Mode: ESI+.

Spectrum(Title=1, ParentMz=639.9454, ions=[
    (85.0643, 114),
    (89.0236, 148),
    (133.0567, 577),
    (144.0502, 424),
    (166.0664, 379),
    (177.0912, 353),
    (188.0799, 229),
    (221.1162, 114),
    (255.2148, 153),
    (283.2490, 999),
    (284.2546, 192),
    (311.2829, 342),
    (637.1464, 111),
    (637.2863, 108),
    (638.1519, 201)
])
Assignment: By mass alone: 89.0236 C3H5O3+, 85.0643 C5H9O+. Formula: undetermined. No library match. RT = 399 s

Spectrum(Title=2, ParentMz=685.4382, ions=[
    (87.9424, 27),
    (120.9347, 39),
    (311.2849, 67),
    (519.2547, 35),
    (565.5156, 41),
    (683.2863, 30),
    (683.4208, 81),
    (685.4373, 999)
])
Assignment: Ion formula probably C42H63NaO4P+. Another ion of the same compound would help confirm this. RT = 492 s

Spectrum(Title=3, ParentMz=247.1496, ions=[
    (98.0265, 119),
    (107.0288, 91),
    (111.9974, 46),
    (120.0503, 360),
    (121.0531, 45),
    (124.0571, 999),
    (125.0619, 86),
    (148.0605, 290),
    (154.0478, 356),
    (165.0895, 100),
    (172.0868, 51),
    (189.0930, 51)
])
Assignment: Formula: undetermined. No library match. RT = 365 s

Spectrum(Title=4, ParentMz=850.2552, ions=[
    (149.0175, 62),
    (167.0323, 81),
    (223.0453, 204, "C7H11O8+"),
    (225.0249, 71, "C6H9O9+"),
    (281.0362, 89),
    (284.9974, 146),
    (285.9963, 67),
    (297.0704, 73),
    (299.0489, 320),
    (300.0511, 83),
    (341.0055, 102),
    (355.0606, 999),
    (356.0606, 356, "C14H14NO10+"),
    (357.0573, 226),
    (359.0185, 378),
    (360.0198, 108),
    (371.0930, 232),
    (372.0935, 127),
    (373.0809, 61),
    (429.0819, 210, "C21H17O10+"),
    (430.0837, 96),
    (445.1150, 85)
])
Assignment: Ion formula probably C42H44NO18+. Another ion of the same compound would help confirm this. RT = 454 s

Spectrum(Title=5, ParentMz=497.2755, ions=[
    (441.2130, 303, "C23H29N4O5+"),
    (442.2134, 94),
    (497.2744, 999, "C27H37N4O5+ (precursor)")
])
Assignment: Ion formula probably C27H37N4O5+. A better scan would help confirm this. RT = 350 s

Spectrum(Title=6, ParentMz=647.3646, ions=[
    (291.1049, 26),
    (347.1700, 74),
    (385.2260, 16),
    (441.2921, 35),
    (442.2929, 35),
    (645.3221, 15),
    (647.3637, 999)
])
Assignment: Formula candidates: C31H52N4NaO9+ (88% of fragment height). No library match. RT = 465 s

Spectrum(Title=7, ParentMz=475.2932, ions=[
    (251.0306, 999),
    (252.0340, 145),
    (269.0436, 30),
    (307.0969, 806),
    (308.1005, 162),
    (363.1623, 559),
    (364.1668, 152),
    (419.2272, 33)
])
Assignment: Ion formula probably C26H35N8O+. Another ion of the same compound would help confirm this. Some main peaks are unassigned, so the spectrum may be mixed. RT = 341 s

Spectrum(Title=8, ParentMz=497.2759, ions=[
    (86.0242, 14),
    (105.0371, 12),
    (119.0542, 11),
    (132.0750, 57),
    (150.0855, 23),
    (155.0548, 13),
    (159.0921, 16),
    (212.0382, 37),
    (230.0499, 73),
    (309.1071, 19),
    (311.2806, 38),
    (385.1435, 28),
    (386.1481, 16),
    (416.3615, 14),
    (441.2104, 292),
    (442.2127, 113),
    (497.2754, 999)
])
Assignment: Ion formula probably C26H34N8NaO+. A better scan would help confirm this. RT = 341 s

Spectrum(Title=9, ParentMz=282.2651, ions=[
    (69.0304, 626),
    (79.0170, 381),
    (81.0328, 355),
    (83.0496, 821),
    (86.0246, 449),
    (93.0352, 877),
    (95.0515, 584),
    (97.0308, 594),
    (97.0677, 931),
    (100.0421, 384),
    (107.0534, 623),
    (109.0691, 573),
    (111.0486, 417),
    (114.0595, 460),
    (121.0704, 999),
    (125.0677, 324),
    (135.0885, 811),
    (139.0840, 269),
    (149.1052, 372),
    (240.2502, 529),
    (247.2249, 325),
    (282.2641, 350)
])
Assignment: Formula: undetermined. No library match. RT = 357 s

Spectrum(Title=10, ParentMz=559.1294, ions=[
    (207.0120, 50, "C10H7O3S+"),
    (223.0424, 87),
    (224.0469, 41),
    (225.0251, 119, "C10H10ClN2S+"),
    (226.0266, 60),
    (227.0247, 81),
    (228.0215, 29),
    (266.9874, 37),
    (283.0380, 54),
    (284.9937, 39),
    (285.9972, 36),
    (286.9926, 107),
    (299.0495, 105),
    (300.0524, 49),
    (301.0470, 121),
    (303.0097, 29, "C13H8ClN4OS+"),
    (355.0589, 50),
    (356.0642, 30),
    (357.0599, 208),
    (358.0569, 47),
    (359.0564, 31),
    (559.1279, 999, "C26H25ClN6NaO3S+ (precursor)")
])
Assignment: Ion formula probably C26H25ClN6NaO3S+. A better scan would help confirm this. RT = 372 s.
Chance of each structure for C26H25ClN6O3S [M+Na]+: N#CCCN(C1CCCC1)S(=O)(=O)c1ccc(Nc2ncc3c(n2)-c2ccc(Cl)cc2NC(=O)C3)cc1 (0.08) | [C-]#[N+]CCN(C1CCCC1)S(=O)(=O)c1ccc(Nc2ncc3c(n2)-c2ccc(Cl)cc2NC(=O)C3)cc1 (0.03) | not listed (0.89)

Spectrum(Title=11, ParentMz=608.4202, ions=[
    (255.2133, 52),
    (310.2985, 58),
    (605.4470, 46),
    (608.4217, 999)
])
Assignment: Ion formula probably C31H64NO6P2+. A better scan would help confirm this. RT = 477 s

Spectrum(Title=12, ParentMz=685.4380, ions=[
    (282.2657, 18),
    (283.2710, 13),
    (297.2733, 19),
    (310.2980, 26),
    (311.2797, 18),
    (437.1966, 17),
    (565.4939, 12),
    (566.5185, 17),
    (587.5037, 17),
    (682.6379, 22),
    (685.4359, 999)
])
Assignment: Ion formula probably C37H67O7P2+. A better scan would help confirm this. RT = 436 s

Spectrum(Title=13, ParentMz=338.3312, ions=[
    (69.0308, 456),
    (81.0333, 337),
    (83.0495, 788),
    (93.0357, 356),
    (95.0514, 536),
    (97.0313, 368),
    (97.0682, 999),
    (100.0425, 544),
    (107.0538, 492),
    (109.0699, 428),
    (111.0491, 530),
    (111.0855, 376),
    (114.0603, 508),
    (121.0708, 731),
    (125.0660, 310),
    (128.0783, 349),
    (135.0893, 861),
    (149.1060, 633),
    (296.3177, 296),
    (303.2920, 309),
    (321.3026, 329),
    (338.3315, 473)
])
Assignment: By mass alone: 83.0495 C5H7O+, 81.0333 C5H5O+. Formula: undetermined. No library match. RT = 409 s

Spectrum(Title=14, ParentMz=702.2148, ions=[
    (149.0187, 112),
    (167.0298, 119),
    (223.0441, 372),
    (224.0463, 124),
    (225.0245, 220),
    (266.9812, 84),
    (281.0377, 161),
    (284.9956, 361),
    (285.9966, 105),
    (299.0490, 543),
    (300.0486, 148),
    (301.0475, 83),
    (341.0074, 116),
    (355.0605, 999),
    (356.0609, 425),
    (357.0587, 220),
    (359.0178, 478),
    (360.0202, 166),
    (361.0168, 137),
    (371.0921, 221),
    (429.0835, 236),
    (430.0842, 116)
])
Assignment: Formula candidates: C32H36N3O15+ (93% of fragment height). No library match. RT = 416 s

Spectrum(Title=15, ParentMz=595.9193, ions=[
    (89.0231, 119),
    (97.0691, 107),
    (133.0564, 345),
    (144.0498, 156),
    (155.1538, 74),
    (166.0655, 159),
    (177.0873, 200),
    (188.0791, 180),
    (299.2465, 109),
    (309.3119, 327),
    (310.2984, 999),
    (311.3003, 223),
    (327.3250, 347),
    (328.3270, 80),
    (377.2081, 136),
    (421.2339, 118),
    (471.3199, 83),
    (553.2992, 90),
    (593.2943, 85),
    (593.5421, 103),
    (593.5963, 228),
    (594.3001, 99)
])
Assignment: By mass alone: 166.0655 C12H8N+, 155.1538 C9H19N2+, 89.0231 C3H5O3+. Formula: undetermined. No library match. RT = 401 s

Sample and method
Organism or sample type: Staphylococcus sp.
Mass spectrometer: impact HD
Study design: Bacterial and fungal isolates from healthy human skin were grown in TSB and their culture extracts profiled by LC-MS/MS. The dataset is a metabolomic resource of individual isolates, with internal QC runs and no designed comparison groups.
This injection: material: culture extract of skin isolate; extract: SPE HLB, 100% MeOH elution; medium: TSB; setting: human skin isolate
Data set: Human Skin Microbiome Isolates
